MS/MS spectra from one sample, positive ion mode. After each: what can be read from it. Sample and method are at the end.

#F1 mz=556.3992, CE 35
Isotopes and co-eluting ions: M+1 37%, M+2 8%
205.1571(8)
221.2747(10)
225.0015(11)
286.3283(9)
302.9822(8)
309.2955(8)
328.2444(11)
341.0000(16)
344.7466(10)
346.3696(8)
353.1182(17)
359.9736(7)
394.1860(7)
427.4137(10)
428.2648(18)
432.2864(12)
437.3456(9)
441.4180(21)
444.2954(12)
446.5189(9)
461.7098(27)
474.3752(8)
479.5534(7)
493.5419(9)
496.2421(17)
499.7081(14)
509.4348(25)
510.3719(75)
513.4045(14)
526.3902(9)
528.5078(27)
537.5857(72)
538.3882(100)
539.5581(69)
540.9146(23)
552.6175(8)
Best ion formula, uncertain: C34H54NO5+. Some main peaks are unassigned, so the spectrum may be mixed. Retention 100.3 min.

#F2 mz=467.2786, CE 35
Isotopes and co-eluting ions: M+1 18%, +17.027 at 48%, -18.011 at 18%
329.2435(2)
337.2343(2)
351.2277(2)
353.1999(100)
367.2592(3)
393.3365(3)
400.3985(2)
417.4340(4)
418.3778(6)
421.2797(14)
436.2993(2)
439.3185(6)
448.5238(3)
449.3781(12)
Candidate ion formulas, none certain: C23H40N4O4P+ (score 0.36, explains 47%). Retention 100.3 min.

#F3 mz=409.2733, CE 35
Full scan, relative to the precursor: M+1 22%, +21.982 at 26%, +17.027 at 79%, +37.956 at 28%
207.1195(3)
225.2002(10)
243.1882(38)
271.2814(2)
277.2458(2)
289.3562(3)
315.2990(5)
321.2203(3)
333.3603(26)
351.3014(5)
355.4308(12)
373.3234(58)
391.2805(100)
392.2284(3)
Best ion formula, uncertain: C27H37O3+. This scan alone may not settle the call. Some main peaks are unassigned, so the spectrum may be mixed. Retention 100.8 min.

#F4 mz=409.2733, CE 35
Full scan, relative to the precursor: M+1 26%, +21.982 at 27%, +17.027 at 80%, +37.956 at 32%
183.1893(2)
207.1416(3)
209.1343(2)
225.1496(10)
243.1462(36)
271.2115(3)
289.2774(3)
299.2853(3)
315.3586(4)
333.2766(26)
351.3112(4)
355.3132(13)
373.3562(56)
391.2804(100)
Best ion formula, uncertain: C27H37O3+. This scan alone may not settle the call. Some main peaks are unassigned, so the spectrum may be mixed. Retention 100.8 min.

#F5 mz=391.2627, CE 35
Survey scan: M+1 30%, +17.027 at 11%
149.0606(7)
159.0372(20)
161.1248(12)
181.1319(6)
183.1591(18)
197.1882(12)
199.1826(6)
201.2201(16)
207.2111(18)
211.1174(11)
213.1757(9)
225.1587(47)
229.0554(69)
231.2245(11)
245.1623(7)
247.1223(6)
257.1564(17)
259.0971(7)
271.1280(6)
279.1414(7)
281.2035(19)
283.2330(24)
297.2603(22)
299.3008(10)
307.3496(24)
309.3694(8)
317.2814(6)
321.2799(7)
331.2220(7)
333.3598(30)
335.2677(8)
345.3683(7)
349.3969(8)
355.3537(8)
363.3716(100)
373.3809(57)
Best ion formula, uncertain: C27H35O2+. Another ion of the same compound would help confirm this. Some main peaks are unassigned, so the spectrum may be mixed. Retention 100.8 min.

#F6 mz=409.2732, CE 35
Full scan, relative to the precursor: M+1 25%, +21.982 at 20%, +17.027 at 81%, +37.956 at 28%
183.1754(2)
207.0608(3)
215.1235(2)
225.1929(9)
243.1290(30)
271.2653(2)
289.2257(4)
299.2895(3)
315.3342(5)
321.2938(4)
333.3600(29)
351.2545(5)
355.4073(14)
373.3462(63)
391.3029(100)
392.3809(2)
Best ion formula, uncertain: C27H37O3+. This scan alone may not settle the call. Some main peaks are unassigned, so the spectrum may be mixed. Retention 100.8 min.

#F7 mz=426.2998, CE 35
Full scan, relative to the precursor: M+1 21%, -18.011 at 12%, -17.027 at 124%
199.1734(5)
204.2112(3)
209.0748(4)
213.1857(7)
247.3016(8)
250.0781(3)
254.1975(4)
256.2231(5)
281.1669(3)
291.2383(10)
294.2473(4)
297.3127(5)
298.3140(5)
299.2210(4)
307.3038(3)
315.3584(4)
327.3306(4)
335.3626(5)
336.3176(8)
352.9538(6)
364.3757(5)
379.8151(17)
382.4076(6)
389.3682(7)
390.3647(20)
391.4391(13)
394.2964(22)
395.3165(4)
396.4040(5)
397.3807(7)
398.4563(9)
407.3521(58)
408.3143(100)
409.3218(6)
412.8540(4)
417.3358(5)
Best ion formula, uncertain: C27H40NO3+. Another ion of the same compound would help confirm this. Some main peaks are unassigned, so the spectrum may be mixed. Retention 100.8 min.

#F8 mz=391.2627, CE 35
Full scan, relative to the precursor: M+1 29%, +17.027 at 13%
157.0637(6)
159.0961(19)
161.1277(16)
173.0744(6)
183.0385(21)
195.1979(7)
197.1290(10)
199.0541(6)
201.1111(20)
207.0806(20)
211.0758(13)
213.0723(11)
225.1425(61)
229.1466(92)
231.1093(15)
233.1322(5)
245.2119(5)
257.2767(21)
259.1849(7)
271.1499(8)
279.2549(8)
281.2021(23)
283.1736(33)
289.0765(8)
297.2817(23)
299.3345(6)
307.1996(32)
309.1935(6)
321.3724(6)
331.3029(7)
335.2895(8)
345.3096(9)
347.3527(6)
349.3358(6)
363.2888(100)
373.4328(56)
Best ion formula, uncertain: C27H35O2+. Another ion of the same compound would help confirm this. Some main peaks are unassigned, so the spectrum may be mixed. Retention 100.8 min.

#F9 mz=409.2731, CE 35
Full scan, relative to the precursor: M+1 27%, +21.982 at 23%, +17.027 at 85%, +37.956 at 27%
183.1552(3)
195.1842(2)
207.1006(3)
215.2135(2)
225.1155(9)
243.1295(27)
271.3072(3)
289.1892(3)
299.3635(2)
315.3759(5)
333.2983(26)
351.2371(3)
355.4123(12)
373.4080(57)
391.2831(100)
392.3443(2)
Best ion formula, uncertain: C27H37O3+. This scan alone may not settle the call. Some main peaks are unassigned, so the spectrum may be mixed. Retention 100.8 min.

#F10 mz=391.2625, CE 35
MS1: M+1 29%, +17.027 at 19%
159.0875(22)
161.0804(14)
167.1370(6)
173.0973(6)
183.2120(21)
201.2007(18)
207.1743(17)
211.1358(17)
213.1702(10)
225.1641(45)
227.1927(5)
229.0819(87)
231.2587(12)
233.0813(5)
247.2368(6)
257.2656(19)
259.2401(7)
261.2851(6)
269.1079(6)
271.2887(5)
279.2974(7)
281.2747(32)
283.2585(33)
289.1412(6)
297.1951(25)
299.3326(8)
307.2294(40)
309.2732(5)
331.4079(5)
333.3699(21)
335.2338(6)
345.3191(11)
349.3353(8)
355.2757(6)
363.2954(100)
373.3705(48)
Best ion formula, uncertain: C27H35O2+. Another ion of the same compound would help confirm this. Some main peaks are unassigned, so the spectrum may be mixed. Retention 100.8 min.

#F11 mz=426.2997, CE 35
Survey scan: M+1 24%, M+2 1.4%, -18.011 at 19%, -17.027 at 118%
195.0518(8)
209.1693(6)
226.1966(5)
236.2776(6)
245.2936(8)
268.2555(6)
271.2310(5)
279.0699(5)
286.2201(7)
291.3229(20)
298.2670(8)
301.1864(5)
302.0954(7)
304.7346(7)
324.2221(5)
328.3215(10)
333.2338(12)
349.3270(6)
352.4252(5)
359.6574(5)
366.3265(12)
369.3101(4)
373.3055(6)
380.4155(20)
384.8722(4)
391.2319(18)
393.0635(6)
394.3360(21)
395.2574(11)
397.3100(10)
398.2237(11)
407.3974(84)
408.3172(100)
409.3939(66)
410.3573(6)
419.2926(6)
Best ion formula, uncertain: C27H40NO3+. Some main peaks are unassigned, so the spectrum may be mixed. Retention 100.8 min.

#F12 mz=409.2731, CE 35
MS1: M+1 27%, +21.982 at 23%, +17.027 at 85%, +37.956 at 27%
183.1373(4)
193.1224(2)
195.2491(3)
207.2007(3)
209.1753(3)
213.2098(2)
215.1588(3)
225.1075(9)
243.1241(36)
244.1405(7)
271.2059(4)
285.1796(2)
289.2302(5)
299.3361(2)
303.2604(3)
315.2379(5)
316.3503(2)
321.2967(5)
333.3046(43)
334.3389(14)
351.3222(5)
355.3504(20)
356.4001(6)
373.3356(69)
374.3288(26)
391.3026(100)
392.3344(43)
Best ion formula, uncertain: C27H37O3+. This scan alone may not settle the call. Some main peaks are unassigned, so the spectrum may be mixed. Retention 100.9 min.

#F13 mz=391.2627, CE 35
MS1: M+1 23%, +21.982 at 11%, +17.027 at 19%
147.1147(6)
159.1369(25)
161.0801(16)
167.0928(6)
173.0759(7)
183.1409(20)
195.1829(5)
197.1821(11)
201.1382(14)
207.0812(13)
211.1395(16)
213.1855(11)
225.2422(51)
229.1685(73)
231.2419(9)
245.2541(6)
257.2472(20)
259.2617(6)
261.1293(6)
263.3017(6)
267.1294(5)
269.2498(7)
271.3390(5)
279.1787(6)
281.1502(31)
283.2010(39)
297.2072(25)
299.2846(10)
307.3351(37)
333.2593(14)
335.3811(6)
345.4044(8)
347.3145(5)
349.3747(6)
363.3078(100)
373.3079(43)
Best ion formula, uncertain: C27H35O2+. Another ion of the same compound would help confirm this. Some main peaks are unassigned, so the spectrum may be mixed. Retention 100.9 min.

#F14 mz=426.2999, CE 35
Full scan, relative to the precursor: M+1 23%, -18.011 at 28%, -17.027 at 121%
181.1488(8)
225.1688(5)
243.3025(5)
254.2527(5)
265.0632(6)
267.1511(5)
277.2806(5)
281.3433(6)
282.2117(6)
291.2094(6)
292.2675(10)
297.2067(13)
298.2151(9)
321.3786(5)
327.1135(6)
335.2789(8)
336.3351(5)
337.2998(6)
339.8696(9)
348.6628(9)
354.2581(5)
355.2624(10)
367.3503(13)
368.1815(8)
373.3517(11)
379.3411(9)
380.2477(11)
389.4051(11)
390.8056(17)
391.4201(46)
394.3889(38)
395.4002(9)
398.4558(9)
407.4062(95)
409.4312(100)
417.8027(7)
Best ion formula, uncertain: C27H40NO3+. Another ion of the same compound would help confirm this. Some main peaks are unassigned, so the spectrum may be mixed. Retention 100.9 min.

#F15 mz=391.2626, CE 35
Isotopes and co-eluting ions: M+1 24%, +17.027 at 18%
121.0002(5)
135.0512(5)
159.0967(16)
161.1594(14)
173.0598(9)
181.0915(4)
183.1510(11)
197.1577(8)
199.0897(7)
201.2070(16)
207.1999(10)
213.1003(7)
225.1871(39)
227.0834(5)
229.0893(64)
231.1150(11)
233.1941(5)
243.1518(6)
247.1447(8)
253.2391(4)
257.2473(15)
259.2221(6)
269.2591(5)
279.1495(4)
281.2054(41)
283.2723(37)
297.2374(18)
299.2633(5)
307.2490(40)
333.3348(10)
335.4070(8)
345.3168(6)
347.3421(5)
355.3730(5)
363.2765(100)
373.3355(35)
Best ion formula, uncertain: C27H35O2+. Another ion of the same compound would help confirm this. Some main peaks are unassigned, so the spectrum may be mixed. Retention 100.9 min.

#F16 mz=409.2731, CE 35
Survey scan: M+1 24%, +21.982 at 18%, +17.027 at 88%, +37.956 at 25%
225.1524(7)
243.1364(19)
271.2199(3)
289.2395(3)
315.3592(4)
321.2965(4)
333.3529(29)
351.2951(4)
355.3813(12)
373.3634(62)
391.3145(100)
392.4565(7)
Best ion formula, uncertain: C27H37O3+. This scan alone may not settle the call. Some main peaks are unassigned, so the spectrum may be mixed. Retention 100.9 min.

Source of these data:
Listed for the study as a whole: Petroselinum crispum, blank sample
Acquired on: LTQ-FT (Thermo Fisher Scientific)
Run details: cultivar: Paramount; tissue: root; treatment: cultivation shelf grown; organism: Petroselinum crispum
Study: LC-MS analysis of parsley
